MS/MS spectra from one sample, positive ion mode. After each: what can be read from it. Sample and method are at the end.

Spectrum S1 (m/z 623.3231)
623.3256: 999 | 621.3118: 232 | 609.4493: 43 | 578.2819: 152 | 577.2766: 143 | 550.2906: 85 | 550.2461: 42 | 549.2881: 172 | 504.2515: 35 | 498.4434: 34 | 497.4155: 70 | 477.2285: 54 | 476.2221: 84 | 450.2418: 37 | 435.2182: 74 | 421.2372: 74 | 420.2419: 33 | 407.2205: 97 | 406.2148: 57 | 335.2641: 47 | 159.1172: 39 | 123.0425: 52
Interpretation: Mass differences fit C8H13NO5 to 420.2419. Fragments with one fitting formula: 159.1172 C12H15+. Retention time: 11.7 min.

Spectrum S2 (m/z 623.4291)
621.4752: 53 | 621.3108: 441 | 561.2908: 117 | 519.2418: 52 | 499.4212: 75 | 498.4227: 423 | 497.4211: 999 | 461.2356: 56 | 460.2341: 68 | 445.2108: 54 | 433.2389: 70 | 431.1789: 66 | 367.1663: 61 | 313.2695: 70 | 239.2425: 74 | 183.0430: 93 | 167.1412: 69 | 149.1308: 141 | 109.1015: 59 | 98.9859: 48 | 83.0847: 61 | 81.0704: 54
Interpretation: Fragments with one fitting formula: 109.1015 C8H13+, 81.0704 C6H9+. Retention time: 11.6 min.

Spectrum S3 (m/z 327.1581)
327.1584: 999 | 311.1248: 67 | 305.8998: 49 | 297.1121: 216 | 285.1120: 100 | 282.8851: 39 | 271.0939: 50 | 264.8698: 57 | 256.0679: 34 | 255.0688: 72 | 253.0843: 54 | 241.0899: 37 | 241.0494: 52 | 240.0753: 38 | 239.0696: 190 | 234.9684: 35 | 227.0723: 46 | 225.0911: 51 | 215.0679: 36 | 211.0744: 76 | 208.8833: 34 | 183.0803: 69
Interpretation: Composition C20H23O4+; not identified further. This scan alone may not settle the call. Retention time: 15.0 min.

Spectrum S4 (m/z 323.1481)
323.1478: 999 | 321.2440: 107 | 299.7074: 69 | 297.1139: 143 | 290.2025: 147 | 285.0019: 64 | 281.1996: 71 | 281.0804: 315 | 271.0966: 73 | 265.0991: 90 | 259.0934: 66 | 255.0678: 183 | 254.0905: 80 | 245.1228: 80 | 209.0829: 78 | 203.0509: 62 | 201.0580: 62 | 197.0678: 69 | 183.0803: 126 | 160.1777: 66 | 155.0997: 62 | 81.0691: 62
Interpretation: Unknown. Retention time: 10.6 min.

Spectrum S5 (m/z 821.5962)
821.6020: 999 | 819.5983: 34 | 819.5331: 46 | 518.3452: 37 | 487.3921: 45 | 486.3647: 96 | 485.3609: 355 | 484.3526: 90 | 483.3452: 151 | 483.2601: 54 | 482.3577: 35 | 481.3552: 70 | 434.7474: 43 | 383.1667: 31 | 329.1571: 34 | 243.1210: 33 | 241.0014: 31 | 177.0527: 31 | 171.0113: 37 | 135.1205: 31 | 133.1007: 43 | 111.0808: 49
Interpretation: Fragments with one fitting formula: 133.1007 C10H13+, 111.0808 C7H11O+. Retention time: 11.3 min.

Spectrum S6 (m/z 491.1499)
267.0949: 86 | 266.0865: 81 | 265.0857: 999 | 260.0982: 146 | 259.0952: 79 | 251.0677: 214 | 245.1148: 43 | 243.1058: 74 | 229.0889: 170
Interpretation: Unassigned. Retention time: 15.0 min.

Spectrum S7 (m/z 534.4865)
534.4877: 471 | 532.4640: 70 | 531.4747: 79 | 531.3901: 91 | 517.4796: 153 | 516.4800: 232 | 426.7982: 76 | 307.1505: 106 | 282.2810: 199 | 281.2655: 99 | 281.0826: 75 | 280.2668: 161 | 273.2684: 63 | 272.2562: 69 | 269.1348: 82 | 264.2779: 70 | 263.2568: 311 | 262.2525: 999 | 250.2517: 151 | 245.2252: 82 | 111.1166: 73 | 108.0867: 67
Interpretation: Probably Cer 34:3;O2, C34H63NO3, as [M+H]+. Retention time: 12.5 min.

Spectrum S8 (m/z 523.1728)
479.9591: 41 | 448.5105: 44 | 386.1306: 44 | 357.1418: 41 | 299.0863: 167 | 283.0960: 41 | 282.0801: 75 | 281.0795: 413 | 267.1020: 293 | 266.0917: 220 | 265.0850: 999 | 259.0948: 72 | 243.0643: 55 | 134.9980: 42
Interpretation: Tentative formulas, best first: C22H32N2NaO9S+ (score 0.12, explains 81%). Retention time: 15.0 min.

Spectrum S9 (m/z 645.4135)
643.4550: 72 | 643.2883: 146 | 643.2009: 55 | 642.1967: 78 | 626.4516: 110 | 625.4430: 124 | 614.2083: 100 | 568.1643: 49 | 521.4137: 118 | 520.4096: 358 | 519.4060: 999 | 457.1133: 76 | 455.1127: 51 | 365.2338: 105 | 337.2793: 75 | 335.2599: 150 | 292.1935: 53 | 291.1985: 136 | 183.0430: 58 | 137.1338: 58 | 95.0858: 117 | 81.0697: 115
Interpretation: Fragments with one fitting formula: 95.0858 C7H11+, 81.0697 C6H9+. Retention time: 11.3 min.

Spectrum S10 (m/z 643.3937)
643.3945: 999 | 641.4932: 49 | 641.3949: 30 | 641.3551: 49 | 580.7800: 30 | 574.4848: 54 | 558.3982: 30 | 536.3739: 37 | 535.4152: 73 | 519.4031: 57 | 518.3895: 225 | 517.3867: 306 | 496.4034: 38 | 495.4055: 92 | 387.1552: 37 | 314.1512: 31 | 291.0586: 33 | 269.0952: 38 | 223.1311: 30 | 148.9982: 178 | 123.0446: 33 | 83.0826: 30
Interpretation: Fragments with one fitting formula: 123.0446 C7H7O2+. Retention time: 12.5 min.

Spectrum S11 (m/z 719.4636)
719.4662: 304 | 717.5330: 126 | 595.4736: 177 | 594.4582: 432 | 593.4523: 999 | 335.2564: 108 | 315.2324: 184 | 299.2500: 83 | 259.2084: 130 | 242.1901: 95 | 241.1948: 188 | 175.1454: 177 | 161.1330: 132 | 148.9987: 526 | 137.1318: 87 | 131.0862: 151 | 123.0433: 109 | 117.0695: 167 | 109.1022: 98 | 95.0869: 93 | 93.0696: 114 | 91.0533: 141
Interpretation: C41H68O8P+; most likely C41H67O8P as [M+H]+. No structure assigned. Retention time: 12.3 min.

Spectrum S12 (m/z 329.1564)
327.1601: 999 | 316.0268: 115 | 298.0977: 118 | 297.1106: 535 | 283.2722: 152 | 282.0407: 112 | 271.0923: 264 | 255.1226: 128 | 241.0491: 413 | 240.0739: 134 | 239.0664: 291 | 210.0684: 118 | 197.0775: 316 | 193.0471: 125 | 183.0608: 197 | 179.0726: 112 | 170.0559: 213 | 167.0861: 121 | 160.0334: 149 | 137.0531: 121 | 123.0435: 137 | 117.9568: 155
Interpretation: Fragments with one fitting formula: 170.0559 C6H8N3O3+, 167.0861 C13H11+. Retention time: 14.3 min.

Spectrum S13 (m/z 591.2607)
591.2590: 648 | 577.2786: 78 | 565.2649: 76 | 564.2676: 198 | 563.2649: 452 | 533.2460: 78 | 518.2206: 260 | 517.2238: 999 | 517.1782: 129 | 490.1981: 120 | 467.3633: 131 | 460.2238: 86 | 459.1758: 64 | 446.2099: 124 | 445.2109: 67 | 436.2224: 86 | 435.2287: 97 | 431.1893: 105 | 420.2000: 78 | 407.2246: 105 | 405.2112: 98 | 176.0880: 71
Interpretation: Best ion formula, uncertain: C35H35N4O5+. Class: Tetrapyrroles and derivatives. Retention time: 10.5 min.
Peaks: m/z 407.2246 C29H29NO+•; m/z 431.1893 C30H25NO2+•; m/z 436.2224 C25H30N3O4+; m/z 445.2109 C27H29N2O4+; m/z 460.2238 C27H30N3O4+; m/z 490.1981 C30H26N4O3+•; m/z 517.2238 C32H29N4O3+ (loss of C3H6O2); m/z 518.2206 C33H30N2O4+•; m/z 563.2649 C34H35N4O4+ (loss of CO); m/z 591.2590 C35H35N4O5+ (precursor)

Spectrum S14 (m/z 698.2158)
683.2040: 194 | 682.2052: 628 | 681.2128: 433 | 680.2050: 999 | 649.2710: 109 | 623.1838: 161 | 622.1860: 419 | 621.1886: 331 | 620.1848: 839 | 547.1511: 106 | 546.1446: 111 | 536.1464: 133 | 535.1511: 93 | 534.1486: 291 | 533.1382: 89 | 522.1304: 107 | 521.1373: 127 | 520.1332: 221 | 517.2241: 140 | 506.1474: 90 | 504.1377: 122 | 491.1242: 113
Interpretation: Mass differences fit H2O to 680.2050, C2H5NO2 to 623.1838. Retention time: 11.0 min.

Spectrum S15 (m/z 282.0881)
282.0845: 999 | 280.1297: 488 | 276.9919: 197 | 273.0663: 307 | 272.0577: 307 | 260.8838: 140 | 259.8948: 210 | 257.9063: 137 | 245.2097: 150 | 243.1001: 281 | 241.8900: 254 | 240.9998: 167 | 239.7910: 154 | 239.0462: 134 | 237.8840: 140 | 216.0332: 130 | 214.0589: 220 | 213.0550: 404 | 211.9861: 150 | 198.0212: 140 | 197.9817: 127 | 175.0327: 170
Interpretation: Unknown. Retention time: 15.0 min.

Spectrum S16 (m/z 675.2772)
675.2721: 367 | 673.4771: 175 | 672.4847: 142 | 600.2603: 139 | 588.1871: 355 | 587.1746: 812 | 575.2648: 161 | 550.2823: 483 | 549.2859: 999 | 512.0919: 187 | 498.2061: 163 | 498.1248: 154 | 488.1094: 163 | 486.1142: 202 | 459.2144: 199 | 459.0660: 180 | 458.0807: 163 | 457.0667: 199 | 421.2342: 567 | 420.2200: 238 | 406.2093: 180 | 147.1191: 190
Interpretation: Best ion formula, uncertain: C37H40N4NaO7+. Another ion of the same compound would help confirm this. Retention time: 10.7 min.
Peaks: m/z 406.2093 C22H29N3NaO3+; m/z 420.2200 C29H28N2O+•; m/z 486.1142 C23H19N4NaO7+•; m/z 488.1094 C28H19NNaO6+; m/z 498.2061 C34H28NO3+; m/z 549.2859 C34H37N4O3+; m/z 550.2823 C36H37N3NaO+; m/z 588.1871 C33H29N2NaO7+•; m/z 600.2603 C36H37N2NaO5+•; m/z 675.2721 C37H40N4NaO7+ (precursor)

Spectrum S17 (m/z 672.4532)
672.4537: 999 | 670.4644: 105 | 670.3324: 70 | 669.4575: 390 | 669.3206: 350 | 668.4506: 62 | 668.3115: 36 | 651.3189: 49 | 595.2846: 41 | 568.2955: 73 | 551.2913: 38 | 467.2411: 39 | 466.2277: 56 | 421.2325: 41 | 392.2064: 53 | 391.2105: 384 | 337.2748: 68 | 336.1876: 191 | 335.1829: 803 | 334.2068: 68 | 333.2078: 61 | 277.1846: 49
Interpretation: Best ion formula, uncertain: C38H64NaO8+. What was isolated is the M+1 isotope of that ion. Retention time: 11.0 min.

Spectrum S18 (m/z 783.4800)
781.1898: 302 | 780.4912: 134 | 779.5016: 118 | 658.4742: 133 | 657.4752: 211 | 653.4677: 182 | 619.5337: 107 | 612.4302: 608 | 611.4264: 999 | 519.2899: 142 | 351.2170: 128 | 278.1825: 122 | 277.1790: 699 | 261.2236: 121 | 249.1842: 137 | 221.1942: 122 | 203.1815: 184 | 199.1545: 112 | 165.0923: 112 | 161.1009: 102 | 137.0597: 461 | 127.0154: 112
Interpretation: No confident match or formula. Retention time: 12.6 min.

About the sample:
Organism or sample type: Citrus sinensis
Mass spectrometer: maXis 4G
Study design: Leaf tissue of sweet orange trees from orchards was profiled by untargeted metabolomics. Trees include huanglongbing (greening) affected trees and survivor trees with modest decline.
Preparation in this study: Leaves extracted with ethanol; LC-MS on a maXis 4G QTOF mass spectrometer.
Method: maXis 4G LC-MS
Extract: ethanol
Material: leaf
Dataset: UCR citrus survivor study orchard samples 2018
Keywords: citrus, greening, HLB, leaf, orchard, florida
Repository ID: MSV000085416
